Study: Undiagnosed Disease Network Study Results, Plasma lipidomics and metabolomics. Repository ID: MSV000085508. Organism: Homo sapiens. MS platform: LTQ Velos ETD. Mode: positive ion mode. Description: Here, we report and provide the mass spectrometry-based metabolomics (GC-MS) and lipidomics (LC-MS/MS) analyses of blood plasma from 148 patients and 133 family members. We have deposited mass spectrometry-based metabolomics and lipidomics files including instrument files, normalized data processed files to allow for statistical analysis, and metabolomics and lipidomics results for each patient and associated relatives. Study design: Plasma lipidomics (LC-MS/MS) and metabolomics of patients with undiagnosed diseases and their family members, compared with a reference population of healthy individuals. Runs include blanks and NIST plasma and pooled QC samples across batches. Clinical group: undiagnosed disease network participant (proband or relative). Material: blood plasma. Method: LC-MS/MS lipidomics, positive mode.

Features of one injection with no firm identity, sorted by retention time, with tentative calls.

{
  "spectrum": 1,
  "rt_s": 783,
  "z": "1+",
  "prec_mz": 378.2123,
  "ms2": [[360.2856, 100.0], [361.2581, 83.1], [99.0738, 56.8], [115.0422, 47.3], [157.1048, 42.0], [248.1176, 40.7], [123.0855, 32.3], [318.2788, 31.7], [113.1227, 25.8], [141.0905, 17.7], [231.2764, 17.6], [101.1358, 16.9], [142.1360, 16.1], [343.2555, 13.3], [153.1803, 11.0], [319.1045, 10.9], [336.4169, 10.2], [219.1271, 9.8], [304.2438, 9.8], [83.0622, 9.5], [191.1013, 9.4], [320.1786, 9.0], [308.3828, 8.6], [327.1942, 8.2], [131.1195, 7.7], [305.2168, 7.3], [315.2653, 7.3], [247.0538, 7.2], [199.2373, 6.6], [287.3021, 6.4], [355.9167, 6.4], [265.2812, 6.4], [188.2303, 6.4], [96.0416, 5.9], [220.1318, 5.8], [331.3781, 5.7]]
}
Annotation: Tentative composition C17H32NO8+. This scan alone may not settle the call.

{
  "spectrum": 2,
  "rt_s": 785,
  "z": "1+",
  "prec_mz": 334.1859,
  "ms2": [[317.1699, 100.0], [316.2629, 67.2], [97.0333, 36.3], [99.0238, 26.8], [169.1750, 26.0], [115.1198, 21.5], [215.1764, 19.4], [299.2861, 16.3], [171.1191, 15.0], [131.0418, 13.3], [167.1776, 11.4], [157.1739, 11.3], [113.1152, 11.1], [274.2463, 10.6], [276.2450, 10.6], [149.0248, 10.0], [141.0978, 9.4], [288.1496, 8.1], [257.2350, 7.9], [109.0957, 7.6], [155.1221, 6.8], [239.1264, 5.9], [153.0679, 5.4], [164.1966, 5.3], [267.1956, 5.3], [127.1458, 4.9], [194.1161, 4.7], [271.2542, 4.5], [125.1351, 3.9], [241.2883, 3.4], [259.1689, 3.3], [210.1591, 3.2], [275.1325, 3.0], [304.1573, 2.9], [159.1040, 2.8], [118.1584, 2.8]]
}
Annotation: Composition C15H28NO7+; not identified further. This scan alone may not settle the call.

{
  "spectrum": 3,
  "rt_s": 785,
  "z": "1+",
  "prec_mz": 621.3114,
  "ms2": [[621.3107, 100.0, "C33H51O7P2+ precursor"], [117.0100, 18.2], [509.1859, 18.1, "C25H35O7P2+ (C8H16 lost)"], [565.2484, 16.7, "C29H43O7P2+ (C4H8 lost)"], [377.0918, 12.8, "C15H23O7P2+"], [535.2381, 7.9, "C28H41O6P2+ (C5H10O lost)"], [453.1235, 5.7, "C21H27O7P2+ (C12H24 lost)"], [363.1728, 4.5, "C20H28O4P+"], [479.1750, 4.3, "C24H33O6P2+ (C9H18O lost)"], [321.0289, 3.8, "C11H15O7P2+"], [591.3008, 3.7, "C32H49O6P2+ (CH2O lost)"], [433.1544, 3.5, "C19H31O7P2+ (C14H20 lost)"], [279.1150, 3.5, "C15H20O3P+"], [271.2059, 3.4, "C19H27O+"], [223.0524, 2.3, "C11H12O3P+"], [307.1100, 2.2, "C16H20O4P+"], [147.1172, 2.1, "C11H15+"], [335.1778, 2.1, "C19H28O3P+"], [215.1432, 1.8, "C15H19O+"], [147.0209, 1.7, "C5H8O3P+"], [397.0610, 1.5, "C17H19O7P2+"], [359.1412, 1.0, "C20H24O4P+"], [159.0806, 0.7], [213.1639, 0.6], [244.9978, 0.6], [419.2364, 0.6], [243.1752, 0.5], [193.0411, 0.5], [423.1124, 0.5], [453.2553, 0.5], [241.0632, 0.5]]
}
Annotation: Tentatively CC(C)(C)c1ccc(OP2OCC3(CO2)COP(=O)(Oc2ccc(C(C)(C)C)cc2C(C)(C)C)OC3)c(C(C)(C)C)c1 (C33H50O7P2, [M+H]+).
Structure candidates for C33H50O7P2 [M+H]+, most likely first: CC(C)(C)c1ccc(OP2OCC3(CO2)COP(=O)(Oc2ccc(C(C)(C)C)cc2C(C)(C)C)OC3)c(C(C)(C)C)c1 0.55; other 0.45

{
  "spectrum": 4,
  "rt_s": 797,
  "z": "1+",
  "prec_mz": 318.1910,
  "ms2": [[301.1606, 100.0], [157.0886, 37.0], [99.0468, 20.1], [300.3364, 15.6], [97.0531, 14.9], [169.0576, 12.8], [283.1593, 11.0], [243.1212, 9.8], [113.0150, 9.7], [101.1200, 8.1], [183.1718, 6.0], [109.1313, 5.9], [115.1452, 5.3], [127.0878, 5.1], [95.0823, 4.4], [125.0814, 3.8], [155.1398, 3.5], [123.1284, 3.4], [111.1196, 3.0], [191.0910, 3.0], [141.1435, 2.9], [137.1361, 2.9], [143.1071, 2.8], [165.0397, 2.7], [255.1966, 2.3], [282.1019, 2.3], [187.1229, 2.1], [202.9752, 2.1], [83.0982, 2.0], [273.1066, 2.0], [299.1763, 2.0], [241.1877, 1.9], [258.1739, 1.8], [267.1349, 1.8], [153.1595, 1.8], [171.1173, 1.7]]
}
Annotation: Composition C15H28NO6+; not identified further. This scan alone may not settle the call.

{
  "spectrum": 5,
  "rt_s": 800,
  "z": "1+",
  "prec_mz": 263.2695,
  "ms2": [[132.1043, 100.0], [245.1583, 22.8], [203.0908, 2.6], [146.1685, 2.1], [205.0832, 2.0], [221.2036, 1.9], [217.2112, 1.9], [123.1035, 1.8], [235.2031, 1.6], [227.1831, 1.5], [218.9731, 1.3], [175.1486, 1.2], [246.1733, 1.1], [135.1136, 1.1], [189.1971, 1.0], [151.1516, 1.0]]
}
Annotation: Tentative composition C14H35N2O2+. This scan alone may not settle the call. Much of the strong signal is not assigned to this ion.

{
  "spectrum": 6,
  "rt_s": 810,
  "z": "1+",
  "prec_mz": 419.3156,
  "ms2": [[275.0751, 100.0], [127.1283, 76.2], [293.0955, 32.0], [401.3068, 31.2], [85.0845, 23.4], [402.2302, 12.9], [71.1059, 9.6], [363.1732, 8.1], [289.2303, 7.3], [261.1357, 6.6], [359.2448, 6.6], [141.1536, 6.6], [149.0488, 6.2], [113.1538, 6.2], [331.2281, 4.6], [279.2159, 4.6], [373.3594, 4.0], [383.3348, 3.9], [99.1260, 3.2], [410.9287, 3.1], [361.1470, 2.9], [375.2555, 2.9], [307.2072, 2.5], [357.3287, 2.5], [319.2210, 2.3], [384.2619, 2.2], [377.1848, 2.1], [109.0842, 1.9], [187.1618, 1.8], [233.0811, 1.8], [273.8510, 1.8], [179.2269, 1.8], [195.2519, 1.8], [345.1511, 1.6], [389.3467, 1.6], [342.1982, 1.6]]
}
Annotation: Tentative composition C26H43O4+. Much of the strong signal is not assigned to this ion.

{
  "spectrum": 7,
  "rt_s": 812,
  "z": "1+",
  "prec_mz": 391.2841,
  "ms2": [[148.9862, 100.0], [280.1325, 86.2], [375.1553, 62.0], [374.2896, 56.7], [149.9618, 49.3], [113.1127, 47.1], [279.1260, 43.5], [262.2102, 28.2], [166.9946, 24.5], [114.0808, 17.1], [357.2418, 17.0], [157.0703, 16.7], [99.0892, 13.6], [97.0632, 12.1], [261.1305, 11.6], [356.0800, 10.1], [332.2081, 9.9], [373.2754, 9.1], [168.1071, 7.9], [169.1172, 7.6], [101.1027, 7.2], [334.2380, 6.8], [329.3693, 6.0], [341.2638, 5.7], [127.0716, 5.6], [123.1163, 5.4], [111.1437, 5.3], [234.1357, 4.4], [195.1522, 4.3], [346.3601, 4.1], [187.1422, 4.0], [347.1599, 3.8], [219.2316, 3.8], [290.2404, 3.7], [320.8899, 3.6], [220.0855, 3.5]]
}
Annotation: Tentative composition C24H39O4+. Much of the strong signal is not assigned to this ion.

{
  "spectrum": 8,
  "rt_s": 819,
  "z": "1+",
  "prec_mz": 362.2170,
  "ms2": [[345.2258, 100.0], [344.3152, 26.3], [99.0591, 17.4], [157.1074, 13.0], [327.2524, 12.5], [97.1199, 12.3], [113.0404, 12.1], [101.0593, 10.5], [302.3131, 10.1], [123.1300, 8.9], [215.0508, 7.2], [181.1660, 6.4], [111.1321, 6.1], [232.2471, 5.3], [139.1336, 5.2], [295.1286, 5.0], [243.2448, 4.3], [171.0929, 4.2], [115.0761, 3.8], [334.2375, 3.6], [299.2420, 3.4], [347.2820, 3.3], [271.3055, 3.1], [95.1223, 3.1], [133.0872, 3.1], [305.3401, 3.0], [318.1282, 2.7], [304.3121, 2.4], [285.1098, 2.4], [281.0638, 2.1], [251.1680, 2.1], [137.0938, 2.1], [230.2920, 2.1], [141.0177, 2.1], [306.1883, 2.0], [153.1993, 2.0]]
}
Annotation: Composition C17H32NO7+; not identified further. This scan alone may not settle the call.

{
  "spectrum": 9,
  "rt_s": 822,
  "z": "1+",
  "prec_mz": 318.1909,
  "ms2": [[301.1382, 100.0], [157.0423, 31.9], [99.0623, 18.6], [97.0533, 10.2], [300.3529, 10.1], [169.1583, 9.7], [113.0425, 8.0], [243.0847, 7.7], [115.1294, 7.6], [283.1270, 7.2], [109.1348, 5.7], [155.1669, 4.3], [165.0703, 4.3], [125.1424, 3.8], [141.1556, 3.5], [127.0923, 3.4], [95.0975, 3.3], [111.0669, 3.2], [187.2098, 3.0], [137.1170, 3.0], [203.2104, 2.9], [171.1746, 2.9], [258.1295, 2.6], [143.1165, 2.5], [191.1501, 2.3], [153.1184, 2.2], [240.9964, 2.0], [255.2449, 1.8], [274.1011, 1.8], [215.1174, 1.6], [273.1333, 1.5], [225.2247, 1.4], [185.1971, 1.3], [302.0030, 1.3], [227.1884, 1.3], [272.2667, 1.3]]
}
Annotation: Composition C15H28NO6+; not identified further. This scan alone may not settle the call. Much of the strong signal is not assigned to this ion.

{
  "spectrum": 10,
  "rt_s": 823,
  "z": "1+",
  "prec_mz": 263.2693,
  "ms2": [[132.1384, 100.0, "C7H18NO+ (C7H17NO lost)"], [104.9922, 7.9], [245.1535, 5.7], [245.2270, 3.0], [203.1069, 2.9], [123.0804, 2.8], [109.1010, 2.6], [245.1174, 2.6], [137.0962, 2.3], [217.1593, 2.2], [205.0850, 1.9], [175.1120, 1.7], [245.1900, 1.7], [95.0853, 1.7], [123.1168, 1.7], [135.1173, 1.6], [146.1542, 1.6], [135.0802, 1.6], [227.1432, 1.5], [217.1224, 1.5], [151.0759, 1.4], [121.1012, 1.4], [189.1636, 1.4], [221.1179, 1.3], [151.1123, 1.3], [161.1321, 1.2], [113.0600, 1.2], [189.1268, 1.1], [109.0647, 1.1], [107.0854, 1.1], [133.1009, 1.1], [203.1434, 1.0], [205.1218, 1.0], [187.1484, 1.0]]
}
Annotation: Tentative composition C14H35N2O2+.

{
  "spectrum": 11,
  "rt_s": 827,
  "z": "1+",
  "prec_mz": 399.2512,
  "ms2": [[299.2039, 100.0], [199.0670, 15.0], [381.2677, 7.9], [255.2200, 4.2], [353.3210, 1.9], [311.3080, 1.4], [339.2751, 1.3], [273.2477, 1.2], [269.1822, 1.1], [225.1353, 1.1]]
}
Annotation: Composition C18H40O7P+; not identified further. This scan alone may not settle the call.

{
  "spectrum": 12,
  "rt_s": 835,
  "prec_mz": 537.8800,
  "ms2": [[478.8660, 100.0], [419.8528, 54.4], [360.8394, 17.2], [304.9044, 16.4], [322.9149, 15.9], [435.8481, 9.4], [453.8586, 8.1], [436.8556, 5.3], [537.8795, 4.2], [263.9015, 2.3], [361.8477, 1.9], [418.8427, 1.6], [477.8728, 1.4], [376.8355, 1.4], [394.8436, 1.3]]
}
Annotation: Likely inorganic or metal-containing ion.

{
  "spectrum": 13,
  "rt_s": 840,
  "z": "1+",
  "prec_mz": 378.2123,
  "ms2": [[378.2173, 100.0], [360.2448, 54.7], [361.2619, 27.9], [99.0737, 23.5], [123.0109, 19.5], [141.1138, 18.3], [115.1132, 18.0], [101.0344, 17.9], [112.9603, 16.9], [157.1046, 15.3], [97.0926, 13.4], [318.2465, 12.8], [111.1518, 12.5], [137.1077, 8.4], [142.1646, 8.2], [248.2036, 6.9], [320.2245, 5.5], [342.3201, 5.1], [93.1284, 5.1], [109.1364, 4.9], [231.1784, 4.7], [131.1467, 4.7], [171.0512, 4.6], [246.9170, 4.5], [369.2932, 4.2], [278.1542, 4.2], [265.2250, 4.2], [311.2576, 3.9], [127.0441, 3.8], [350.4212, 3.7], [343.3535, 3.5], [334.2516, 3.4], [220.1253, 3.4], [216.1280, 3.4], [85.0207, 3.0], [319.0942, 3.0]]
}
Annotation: Fragments with one fitting formula: 141.1138 C6H13N4+, 137.1077 C8H13N2+, 101.0344 C3H5N2O2+.

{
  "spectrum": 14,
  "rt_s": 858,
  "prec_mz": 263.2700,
  "ms2": [[132.1384, 100.0, "C7H18NO+ (C7H17NO lost)"], [104.9922, 10.5], [245.1539, 6.4], [245.1172, 3.7], [245.2265, 3.2], [123.0804, 3.0], [217.1224, 2.7], [217.1588, 2.2], [203.1070, 2.2], [175.1125, 1.9], [205.1219, 1.9], [146.1542, 1.9], [245.1908, 1.9], [137.0961, 1.8], [109.1014, 1.8], [123.1169, 1.8], [205.0856, 1.7], [221.1180, 1.6], [95.0849, 1.5], [227.1429, 1.3], [151.0755, 1.3], [205.1583, 1.3], [113.0595, 1.2], [107.0854, 1.2], [147.1166, 1.0], [121.1005, 1.0]]
}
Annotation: Tentative composition C14H35N2O2+.

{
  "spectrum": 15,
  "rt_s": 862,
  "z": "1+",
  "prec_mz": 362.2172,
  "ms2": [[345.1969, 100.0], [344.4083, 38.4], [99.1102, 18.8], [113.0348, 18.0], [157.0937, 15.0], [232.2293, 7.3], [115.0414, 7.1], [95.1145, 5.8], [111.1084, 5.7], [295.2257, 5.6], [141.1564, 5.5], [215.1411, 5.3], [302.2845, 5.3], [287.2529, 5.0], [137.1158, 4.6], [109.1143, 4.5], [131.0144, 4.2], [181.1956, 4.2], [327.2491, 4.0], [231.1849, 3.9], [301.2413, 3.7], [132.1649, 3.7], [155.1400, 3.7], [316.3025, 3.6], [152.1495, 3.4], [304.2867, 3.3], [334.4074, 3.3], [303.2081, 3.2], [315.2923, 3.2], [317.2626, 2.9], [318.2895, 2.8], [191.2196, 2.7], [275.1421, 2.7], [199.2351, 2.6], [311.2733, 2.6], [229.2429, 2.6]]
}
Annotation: Composition C17H32NO7+; not identified further. This scan alone may not settle the call.

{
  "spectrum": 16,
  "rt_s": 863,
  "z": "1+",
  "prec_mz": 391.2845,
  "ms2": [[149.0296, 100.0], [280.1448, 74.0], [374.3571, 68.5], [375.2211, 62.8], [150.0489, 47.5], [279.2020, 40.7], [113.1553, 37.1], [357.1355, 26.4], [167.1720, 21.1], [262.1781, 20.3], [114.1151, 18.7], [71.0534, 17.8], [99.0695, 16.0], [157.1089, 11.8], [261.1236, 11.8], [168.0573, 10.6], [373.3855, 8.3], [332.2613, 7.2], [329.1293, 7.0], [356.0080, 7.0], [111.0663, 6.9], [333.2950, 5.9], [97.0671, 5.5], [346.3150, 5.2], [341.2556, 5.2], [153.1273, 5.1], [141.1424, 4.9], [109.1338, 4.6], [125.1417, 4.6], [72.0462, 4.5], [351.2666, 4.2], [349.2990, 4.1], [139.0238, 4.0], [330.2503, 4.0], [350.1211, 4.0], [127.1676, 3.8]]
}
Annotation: Composition C24H39O4+; not identified further. This scan alone may not settle the call. Much of the strong signal is not assigned to this ion.
